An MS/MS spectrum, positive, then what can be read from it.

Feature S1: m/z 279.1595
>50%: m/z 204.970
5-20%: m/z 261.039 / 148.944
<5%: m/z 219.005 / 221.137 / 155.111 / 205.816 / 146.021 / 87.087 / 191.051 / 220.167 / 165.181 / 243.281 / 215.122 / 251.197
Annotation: Ion formula probably C16H23O4+. This scan alone may not settle the call. Some main peaks are unassigned, so the spectrum may be mixed. RT = 7 s

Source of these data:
Instrument: LTQ Velos ETD
Run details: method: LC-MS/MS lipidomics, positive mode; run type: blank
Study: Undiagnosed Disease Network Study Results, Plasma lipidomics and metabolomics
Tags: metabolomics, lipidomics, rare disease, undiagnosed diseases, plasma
